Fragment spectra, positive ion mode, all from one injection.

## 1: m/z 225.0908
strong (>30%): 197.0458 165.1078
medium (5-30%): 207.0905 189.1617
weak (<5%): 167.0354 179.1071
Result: Ion formula C15H13O2+; adduct and structure open. A better scan would help confirm this. Some main peaks are unassigned, so the spectrum may be mixed. Retention 4.4 min.

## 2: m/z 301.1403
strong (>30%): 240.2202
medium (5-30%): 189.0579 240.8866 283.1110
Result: Ion formula probably C16H22NaO4+. This ion alone may not settle the call. Retention 4.9 min.

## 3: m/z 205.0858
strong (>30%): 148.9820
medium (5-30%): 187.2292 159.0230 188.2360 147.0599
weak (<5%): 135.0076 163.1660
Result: Ion formula probably C12H13O3+. A better scan would help confirm this. Some main peaks are unassigned, so the spectrum may be mixed. Retention 3.8 min.

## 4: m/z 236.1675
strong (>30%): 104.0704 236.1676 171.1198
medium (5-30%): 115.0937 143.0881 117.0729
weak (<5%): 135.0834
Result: Ranked ion formulas (unconfirmed): C11H26NO2S+ (score 0.78, explains 83%). The first would be C11H25NO2S as [M+H]+. Under C11H26NO2S+: main product ions: 171.1198 C10H19S+, 143.0881 C8H15S+, 135.0834 C6H15OS+, 117.0729 C6H13S+, 104.0704 C4H10NO2+. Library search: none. Retention 3.3 min.

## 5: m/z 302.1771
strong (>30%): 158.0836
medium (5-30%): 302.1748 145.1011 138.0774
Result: C16H21FN5+; most likely C16H20FN5 as [M+H]+. No structure assigned. Retention 4.1 min.
Chance of each structure for C16H20FN5 [M+H]+: 0.31 Indaziflam, Cc1ccc2c(c1)C(Nc1nc(N)nc(C(C)F)n1)C(C)C2; 0.69 not listed
Fragment ions: 302.1748 C16H21FN5+ (precursor); 158.0836 C5H9FN5+; 145.1011 C11H13+; 138.0774 C5H8N5+

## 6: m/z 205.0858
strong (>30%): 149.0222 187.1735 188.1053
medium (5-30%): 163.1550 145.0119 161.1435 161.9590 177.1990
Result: Ion formula probably C12H13O3+. Some main peaks are unassigned, so the spectrum may be mixed. Retention 3.4 min.

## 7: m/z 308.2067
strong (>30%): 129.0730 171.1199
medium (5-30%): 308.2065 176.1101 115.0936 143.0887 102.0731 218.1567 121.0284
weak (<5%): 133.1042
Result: Ranked ion formulas (unconfirmed): C18H30NOS+ (score 0.11, explains 70%). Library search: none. Retention 4.5 min.

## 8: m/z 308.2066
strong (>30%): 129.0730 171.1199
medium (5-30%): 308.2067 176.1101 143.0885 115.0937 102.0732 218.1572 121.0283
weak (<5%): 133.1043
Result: Ranked ion formulas (unconfirmed): C18H30NOS+ (score 0.09, explains 67%). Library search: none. Retention 4.7 min.

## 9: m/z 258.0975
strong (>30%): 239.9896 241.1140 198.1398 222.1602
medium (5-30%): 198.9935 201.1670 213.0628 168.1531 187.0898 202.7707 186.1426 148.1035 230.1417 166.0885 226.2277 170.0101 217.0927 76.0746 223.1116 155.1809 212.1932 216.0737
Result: By mass alone: 76.0746 C3H10NO+. No confident formula. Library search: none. Retention 3.7 min.

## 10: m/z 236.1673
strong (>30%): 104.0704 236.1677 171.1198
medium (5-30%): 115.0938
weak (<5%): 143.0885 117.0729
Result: Ranked ion formulas (unconfirmed): C11H26NO2S+ (score 0.76, explains 87%). The first would be C11H25NO2S as [M+H]+. Under C11H26NO2S+: fragments: 171.1198 C10H19S+, 143.0885 C8H15S+, 117.0729 C6H13S+, 104.0704 C4H10NO2+. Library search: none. Retention 3.5 min.

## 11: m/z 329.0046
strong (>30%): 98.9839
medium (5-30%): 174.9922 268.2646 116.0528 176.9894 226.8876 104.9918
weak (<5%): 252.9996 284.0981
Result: C10H14KN2O4S2+; most likely C10H14N2O4S2 as [M+K]+. No structure assigned. Class: Benzene and substituted derivatives. A better scan would help confirm this. Retention 4.0 min.
Fragment ions: 176.9894 C6H6KN2S+; 174.9922 C6H4KN2O2+; 116.0528 C5H10NS+; 98.9839 C2H4KO2+

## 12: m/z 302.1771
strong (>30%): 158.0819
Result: Ion formula probably C16H21FN5+. A better scan would help confirm this. Some main peaks are unassigned, so the spectrum may be mixed. Retention 4.1 min.

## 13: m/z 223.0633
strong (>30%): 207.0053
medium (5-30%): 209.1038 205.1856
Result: Likely siloxane background ion. A better scan would help confirm this. Retention 5.1 min.

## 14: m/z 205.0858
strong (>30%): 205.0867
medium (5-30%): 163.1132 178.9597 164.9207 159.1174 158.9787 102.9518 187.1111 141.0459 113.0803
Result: Ion formula C12H13O3+; adduct and structure open. A better scan would help confirm this. Retention 3.4 min.

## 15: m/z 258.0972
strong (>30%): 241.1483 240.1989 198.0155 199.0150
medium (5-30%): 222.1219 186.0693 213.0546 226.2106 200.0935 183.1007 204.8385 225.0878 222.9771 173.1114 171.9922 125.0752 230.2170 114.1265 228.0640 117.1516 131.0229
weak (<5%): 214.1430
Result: Losses from the precursor: HCl to 222.1219. By mass alone: 114.1265 C7H16N+. No confident formula. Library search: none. Retention 4.3 min.

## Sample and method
Acquired on: LTQ Velos ETD
Method: lipidomics LC-MS/MS positive mode
Run type: blank
Project: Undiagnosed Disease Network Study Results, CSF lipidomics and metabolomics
